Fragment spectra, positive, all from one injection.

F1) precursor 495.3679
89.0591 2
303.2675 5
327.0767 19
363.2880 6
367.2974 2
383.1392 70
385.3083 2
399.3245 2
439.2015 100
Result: Ion formula C29H51O6+; adduct and structure open. A better scan would help confirm this. Much of the strong signal is not assigned to this ion. RT 11.0 min.

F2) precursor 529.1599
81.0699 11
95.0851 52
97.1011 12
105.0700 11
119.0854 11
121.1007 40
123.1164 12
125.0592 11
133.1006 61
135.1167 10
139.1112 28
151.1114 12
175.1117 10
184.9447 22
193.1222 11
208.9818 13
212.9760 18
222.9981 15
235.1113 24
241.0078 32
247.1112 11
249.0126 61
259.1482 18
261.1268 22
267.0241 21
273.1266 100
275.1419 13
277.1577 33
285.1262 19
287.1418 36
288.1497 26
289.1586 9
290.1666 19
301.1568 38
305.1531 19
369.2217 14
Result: Low-mass fragments fit 133.1006 C10H13+, 121.1007 C9H13+, 95.0851 C7H11+. No formula scored well. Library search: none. RT 11.0 min.

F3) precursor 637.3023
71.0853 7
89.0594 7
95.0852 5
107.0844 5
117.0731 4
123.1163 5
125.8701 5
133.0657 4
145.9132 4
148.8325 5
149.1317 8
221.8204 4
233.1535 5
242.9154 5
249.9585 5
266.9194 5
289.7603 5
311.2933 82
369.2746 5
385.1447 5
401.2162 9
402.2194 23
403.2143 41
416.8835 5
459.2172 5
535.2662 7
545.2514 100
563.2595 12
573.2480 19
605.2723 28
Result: Ion C37H41N4O6+, likely [M+H]+ of C37H40N4O6; structure open. Likely class: Tetrapyrroles and derivatives. A better scan would help confirm this. RT 11.2 min.
Chance of each structure for C37H40N4O6 [M+H]+: C=Cc1c(C)c2cc3nc(c(CC(=O)OC)c4nc(cc5[nH]c(cc1[nH]2)c(C)c5CC)C(C)=C4C(=O)OC)C(=CCC(=O)OC)C3C 0.26; C=Cc1c2[nH]c(c1C)C=C1NC(=C3c4[nH]c(c(C)c4C(=O)C3C(=O)OC)C=c3[nH]c(c(C=O)c3CC)=C2)C(CCC(=O)OCC)C1C 0.03; C=Cc1cc2cc3[nH]c(cc4nc(cc5nc(cc1[nH]2)C(C)=C5CCC(=O)OC)C(CCC(=O)OC)=C4C)c(C)c3CCC(=O)OC 0.03; C=Cc1c(C)c2cc3nc(c(CCC(=O)OC)c4nc(cc5[nH]c(cc1[nH]2)c(C)c5CC)C(C)=C4C(=O)OC)C(CCC(=O)O)=C3C 0.03; none of these 0.65

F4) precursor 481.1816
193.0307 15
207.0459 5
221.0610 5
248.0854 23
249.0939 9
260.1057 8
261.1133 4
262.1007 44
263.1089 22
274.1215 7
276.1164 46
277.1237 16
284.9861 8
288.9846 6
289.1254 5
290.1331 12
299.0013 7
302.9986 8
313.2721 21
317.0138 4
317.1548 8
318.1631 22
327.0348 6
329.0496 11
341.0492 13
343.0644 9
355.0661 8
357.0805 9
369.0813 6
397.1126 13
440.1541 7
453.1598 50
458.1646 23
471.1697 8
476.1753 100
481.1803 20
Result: Reads as metal adduct ion. RT 11.3 min.

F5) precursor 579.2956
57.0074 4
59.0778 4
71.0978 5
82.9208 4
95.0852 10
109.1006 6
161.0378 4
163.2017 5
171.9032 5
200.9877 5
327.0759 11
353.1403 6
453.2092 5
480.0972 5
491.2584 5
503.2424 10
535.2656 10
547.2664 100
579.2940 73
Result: Precursor loses CH4O to 547.2664. Ion C35H39N4O4+, likely [M+H]+ of C35H38N4O4; structure open. Likely class: Tetrapyrroles and derivatives. A better scan would help confirm this. RT 11.4 min.
Chance of each structure for C35H38N4O4 [M+H]+: C=Cc1c2[nH]c(c1C)C=C1NC(=C3c4[nH]c(c(C)c4C(=O)C3C(=O)OC)C=c3[nH]c(c(C)c3CC)=C2)C(CCC=O)C1C 0.23; C=Cc1c2[nH]c(c1C)C=C1NC(=C3c4[nH]c(c(C)c4C(=O)C3C(=O)OC)C=c3[nH]c(c(C=O)c3CC)=C2)C(CCC)C1C 0.06; C=C1C(=O)c2c(C)c3cc4nc(cc5nc(cc6[nH]c(c1c2[nH]3)C(CCC(=O)OC)C6C)C(C)=C5COC)C(C)=C4CC 0.05; none of these 0.66

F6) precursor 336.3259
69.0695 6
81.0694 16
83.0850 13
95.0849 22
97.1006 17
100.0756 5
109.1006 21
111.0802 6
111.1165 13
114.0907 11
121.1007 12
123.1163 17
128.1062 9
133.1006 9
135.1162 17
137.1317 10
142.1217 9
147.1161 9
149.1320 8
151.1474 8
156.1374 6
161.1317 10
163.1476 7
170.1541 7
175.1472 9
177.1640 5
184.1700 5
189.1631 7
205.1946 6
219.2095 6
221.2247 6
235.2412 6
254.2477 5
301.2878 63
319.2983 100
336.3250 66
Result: Precursor loses NH3 to 319.2983, H2O + NH3 to 301.2878. Fragment formulas: 319.2983 C22H39O+, 301.2878 C22H37+. Tentatively the lipid FA 22:2 amide (C22H41NO, [M+H]+). RT 11.4 min.

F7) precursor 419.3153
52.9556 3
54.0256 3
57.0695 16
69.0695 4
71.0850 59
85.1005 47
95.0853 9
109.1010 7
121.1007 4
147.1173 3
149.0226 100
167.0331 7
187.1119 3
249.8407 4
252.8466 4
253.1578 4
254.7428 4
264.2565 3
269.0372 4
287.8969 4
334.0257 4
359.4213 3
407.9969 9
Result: Candidate ion formulas, none certain: C26H43O4+ 0.81. Assuming C26H43O4+: main product ions: 149.0226 C8H5O3+, 85.1005 C6H13+, 71.0850 C5H11+, 57.0695 C4H9+. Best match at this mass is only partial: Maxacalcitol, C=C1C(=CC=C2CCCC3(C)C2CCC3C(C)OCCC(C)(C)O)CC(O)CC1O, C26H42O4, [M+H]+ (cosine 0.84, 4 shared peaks). RT 11.4 min.

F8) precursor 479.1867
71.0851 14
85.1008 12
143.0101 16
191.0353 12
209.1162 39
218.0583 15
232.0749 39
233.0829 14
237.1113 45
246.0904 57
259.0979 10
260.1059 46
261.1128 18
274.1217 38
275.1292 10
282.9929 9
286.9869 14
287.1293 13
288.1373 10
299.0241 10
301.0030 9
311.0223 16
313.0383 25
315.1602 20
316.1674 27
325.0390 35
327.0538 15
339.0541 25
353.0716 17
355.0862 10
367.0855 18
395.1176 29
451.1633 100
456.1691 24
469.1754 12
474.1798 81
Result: Low-mass fragments fit 85.1008 C6H13+, 71.0851 C5H11+. No formula scored well. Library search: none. RT 11.5 min.

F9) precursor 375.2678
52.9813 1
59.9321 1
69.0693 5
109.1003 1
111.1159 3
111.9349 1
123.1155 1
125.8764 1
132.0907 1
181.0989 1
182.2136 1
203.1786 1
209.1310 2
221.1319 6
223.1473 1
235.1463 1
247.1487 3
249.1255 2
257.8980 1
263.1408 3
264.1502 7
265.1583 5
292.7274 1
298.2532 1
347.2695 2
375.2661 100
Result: Assigned ions: 265.1583 C19H21O+, 221.1319 C17H17+, 69.0693 C5H9+. Ion formula probably C27H35O+. RT 11.5 min.
Chance of each structure for C27H34O [M+H]+: CC(C)CC=CC(C)C1CC=C2C3=C(C=CC21C)C1(C)CCC(=O)C=C1C=C3 (in silico) 0.15; none of these 0.85

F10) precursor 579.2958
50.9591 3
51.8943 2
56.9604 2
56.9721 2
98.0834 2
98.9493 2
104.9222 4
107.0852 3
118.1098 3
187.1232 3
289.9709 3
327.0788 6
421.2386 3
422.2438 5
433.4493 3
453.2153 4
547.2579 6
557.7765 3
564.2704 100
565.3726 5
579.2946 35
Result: Ion formula probably C35H39N4O4+. RT 11.6 min.
Chance of each structure for C35H38N4O4 [M+H]+: CCC(O)=C1C2=NC(=C1C)C=C1NC(=C3CC(=O)C4=C(C)C(=CC5=NC(=C2)C(C)=C5CC)N=C34)C(CCC(=O)OC)C1C 0.09; CCC1=C(C)C2=NC1=CC1=C(C)C3=C(O)CC(=C4NC(=C(C)C5=NC(=C2)C(C(C)=O)=C5C)C(C)C4CCC(=O)OC)C3=N1 0.06; CCCC1=C(C)C2=CC3=NC(=CC4=NC(=C5CC(=O)C6=C(C)C(=CC1=N2)N=C56)C(CCC(=O)OC)C4C)C(C)=C3C(C)O 0.04; none of these 0.81

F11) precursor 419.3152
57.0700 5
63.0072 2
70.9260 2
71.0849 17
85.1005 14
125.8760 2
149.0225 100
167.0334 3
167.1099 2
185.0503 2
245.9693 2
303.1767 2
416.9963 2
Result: Candidate ion formulas, none certain: C26H43O4+ 0.89. The first would be C26H42O4 as [M+H]+. Assuming C26H43O4+: main product ions: 149.0225 C8H5O3+, 85.1005 C6H13+, 71.0849 C5H11+. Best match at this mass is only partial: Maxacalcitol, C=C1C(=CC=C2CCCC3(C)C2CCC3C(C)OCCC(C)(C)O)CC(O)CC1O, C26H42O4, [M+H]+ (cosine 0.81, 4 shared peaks). RT 11.7 min.

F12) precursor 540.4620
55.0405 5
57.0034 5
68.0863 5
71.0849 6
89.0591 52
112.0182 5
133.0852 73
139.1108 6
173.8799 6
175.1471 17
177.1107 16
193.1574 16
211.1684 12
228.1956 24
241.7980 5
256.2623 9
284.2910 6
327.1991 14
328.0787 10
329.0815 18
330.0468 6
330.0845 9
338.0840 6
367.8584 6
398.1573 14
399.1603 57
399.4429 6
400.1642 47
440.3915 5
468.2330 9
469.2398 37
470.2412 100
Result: Ion formula probably C32H62NO5+. A better scan would help confirm this. RT 11.7 min.

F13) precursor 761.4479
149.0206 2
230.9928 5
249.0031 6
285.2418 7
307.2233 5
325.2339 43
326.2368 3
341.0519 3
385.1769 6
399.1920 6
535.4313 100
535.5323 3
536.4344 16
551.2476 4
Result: Tentatively the lipid SQDG 28:0 (C37H70O12S, [M+Na]+). RT 12.0 min.

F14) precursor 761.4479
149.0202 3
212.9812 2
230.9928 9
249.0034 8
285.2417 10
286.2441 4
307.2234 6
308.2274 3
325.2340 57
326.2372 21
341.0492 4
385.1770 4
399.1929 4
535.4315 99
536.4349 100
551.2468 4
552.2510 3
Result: Main product ions: 325.2340 C17H34NaO4+, 285.2417 C17H33O3+, 230.9928 C6H8NaO6S+. Tentatively the lipid SQDG 28:0 (C37H70O12S, [M+Na]+). RT 12.2 min.

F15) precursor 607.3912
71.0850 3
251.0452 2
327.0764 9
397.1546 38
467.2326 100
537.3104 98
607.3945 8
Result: Fragments: 537.3104 C33H46O4P+, 467.2326 C28H36O4P+, 397.1546 C23H26O4P+, 327.0764 C18H16O4P+. Ion C38H56O4P+, likely [M+H]+ of C38H55O4P; structure open. Likely class: Organic phosphoric acids and derivatives. RT 13.1 min.
Chance of each structure for C38H55O4P [M+H]+: CCC(C)(C)c1ccc(OP(=O)(Oc2ccccc2)Oc2ccc(C(C)(C)CC)cc2C(C)(C)CC)c(C(C)(C)CC)c1 (in silico) 0.10; CCC(C)(C)c1ccc(OP(=O)(Oc2ccc(C(C)(C)CC)cc2)Oc2ccc(C(C)(C)CC)cc2C(C)(C)CC)cc1 (in silico) 0.06; none of these 0.84

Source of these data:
Source given for the study: environmental samples
Acquired on: LTQ Orbitrap Elite
Study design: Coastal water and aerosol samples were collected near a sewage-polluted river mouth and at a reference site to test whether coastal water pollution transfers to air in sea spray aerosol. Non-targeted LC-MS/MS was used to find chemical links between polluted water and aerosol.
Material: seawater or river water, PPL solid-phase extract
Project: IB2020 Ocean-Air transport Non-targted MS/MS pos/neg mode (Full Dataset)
